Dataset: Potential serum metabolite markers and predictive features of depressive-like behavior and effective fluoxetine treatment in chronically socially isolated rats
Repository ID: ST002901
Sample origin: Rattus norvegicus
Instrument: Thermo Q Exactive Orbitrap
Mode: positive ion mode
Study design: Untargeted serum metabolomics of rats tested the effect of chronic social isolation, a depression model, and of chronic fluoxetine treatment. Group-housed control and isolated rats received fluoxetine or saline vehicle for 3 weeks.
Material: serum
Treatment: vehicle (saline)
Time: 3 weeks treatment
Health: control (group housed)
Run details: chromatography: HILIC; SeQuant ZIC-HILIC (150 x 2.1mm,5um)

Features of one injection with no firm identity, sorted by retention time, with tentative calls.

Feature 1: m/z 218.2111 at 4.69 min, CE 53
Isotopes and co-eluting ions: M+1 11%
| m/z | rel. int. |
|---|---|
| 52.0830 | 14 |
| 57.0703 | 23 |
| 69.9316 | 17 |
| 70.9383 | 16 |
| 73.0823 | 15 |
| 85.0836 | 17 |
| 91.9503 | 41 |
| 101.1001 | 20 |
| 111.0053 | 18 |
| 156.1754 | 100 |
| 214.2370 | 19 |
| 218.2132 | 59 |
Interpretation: Best ion formula, uncertain: C12H28NO2+.

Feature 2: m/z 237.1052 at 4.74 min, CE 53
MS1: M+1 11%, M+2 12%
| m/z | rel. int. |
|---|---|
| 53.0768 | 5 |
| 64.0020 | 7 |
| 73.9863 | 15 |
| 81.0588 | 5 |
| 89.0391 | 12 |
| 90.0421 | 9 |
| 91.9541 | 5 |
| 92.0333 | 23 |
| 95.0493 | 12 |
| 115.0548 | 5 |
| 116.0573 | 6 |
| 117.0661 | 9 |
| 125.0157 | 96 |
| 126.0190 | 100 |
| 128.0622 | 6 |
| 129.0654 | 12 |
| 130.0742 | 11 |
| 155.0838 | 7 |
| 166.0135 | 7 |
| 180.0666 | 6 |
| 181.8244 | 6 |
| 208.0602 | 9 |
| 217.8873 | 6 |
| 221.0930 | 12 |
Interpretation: Ion formula C12H17N2OS+; adduct and structure open. This scan alone may not settle the call. Much of the strong signal is not assigned to this ion.

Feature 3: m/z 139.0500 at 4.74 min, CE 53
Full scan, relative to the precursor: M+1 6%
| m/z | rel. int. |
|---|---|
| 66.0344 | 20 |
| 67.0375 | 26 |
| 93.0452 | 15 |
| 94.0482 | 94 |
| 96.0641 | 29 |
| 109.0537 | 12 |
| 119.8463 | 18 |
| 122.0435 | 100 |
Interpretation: Ion C6H7N2O2+, likely [M+H]+ of C6H6N2O2; structure open. Much of the strong signal is not assigned to this ion.

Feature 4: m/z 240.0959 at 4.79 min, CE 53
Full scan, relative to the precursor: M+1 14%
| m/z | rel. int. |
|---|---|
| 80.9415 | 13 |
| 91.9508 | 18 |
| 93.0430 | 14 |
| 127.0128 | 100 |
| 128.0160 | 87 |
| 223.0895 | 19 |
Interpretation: Ion formula C13H17ClNO+; adduct and structure open. What was isolated is the M+2 isotope of that ion.

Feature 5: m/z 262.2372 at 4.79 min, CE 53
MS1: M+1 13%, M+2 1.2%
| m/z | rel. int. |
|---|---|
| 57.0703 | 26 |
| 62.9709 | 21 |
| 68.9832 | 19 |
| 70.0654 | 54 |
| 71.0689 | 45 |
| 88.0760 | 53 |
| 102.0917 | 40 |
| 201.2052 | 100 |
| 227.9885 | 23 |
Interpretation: Best ion formula, uncertain: C14H32NO3+.

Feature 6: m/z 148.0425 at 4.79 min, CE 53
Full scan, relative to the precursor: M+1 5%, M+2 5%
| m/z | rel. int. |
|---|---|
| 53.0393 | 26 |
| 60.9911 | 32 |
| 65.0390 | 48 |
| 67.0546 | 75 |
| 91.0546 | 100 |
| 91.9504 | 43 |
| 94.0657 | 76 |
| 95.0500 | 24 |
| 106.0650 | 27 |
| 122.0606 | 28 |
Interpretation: Ion formula C5H10NO2S+; adduct and structure open. This scan alone may not settle the call. Much of the strong signal is not assigned to this ion.

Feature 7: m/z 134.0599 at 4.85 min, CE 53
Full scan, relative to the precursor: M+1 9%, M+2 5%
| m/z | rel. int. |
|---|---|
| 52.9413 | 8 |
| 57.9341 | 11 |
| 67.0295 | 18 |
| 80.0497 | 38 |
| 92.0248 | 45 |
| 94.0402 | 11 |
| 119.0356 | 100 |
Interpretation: Best ion formula, uncertain: C8H8NO+.

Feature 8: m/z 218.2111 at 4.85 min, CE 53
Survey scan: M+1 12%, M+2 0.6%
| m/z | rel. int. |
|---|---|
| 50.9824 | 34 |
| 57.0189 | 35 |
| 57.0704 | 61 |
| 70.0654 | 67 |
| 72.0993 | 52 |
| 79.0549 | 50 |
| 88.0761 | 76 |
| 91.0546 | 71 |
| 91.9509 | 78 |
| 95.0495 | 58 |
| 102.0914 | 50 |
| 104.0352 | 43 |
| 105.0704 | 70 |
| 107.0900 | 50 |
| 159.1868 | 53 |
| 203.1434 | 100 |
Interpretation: Best ion formula, uncertain: C12H28NO2+.

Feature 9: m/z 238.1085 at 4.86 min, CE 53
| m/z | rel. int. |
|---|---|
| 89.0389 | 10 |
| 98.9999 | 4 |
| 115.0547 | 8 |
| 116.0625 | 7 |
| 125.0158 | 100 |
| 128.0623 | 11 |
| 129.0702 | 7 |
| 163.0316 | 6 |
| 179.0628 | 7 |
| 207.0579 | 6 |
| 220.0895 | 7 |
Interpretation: Ion formula C12H17N2OS+; adduct and structure open. What was isolated is the M+1 isotope of that ion. The spectrum may be mixed.

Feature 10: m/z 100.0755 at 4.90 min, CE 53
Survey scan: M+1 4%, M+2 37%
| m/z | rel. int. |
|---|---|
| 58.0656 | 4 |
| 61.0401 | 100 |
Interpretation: Best ion formula, uncertain: C5H10NO+. This scan alone may not settle the call. Much of the strong signal is not assigned to this ion.

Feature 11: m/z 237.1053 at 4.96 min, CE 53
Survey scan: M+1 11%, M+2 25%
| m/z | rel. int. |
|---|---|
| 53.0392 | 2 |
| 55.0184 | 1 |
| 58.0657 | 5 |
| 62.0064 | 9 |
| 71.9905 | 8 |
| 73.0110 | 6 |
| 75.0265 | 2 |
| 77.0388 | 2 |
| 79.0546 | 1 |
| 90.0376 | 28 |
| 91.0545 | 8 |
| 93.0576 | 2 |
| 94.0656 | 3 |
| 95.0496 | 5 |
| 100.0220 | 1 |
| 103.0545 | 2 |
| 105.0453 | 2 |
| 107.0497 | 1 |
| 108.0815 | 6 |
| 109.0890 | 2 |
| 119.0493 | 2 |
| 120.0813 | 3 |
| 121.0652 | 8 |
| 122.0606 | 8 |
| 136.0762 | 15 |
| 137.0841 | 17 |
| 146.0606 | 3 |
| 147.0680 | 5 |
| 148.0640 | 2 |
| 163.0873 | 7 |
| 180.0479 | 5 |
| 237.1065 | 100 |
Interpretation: [M+H]+ of C12H16N2OS; a weak lead is 4-(5,6-dihydro-4H-1,3-thiazin-2-ylamino)-3,5-dimethylphenol, Cc1cc(O)cc(C)c1NC1=NCCCS1 or something close to it. Confidence 0.52.
Ranked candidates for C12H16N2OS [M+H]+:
- 4-(5,6-dihydro-4H-1,3-thiazin-2-ylamino)-3,5-dimethylphenol, Cc1cc(O)cc(C)c1NC1=NCCCS1, p=41%
- 3-(5,6-dihydro-4H-1,3-thiazin-2-ylamino)-2,4-dimethylphenol, Cc1ccc(O)c(C)c1NC1=NCCCS1, p=14%
- none of these, p=45%

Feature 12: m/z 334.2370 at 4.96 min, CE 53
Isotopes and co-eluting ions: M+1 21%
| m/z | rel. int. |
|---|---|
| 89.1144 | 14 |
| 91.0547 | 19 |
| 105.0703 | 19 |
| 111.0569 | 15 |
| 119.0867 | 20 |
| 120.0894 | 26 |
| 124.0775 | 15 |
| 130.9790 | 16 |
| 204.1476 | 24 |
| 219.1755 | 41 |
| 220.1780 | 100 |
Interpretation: Best ion formula, uncertain: C20H32NO3+. This scan alone may not settle the call. Much of the strong signal is not assigned to this ion.

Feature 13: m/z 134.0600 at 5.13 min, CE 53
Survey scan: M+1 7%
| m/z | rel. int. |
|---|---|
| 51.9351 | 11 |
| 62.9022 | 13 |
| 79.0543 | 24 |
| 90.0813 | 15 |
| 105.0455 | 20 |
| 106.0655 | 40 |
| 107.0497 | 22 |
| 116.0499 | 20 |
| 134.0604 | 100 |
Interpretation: Ion C8H8NO+, likely [M+H]+ of C8H7NO; structure open. Confidence 0.75.
Ranked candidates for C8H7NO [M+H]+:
- 2-Oxindole, O=C1Cc2ccccc2N1, p=15%
- none of these, p=85%

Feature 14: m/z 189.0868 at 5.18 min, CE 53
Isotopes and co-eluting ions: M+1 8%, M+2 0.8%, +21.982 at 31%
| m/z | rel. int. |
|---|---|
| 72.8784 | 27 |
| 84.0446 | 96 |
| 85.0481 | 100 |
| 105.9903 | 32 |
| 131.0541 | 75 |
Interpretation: Ion formula C7H13N2O4+; adduct and structure open.

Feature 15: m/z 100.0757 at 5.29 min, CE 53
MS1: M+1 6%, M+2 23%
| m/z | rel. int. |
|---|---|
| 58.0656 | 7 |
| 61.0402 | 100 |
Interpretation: Best ion formula, uncertain: C5H10NO+. This scan alone may not settle the call. Much of the strong signal is not assigned to this ion.

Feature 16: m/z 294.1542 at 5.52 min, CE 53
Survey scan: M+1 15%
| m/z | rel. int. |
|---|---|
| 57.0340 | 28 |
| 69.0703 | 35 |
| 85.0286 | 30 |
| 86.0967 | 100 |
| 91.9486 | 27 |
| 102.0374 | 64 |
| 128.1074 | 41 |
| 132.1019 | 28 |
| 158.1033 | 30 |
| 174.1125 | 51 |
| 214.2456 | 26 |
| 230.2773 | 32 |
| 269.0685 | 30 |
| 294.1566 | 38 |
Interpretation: Best ion formula, uncertain: C12H24NO7+. This scan alone may not settle the call. Confidence 0.77.
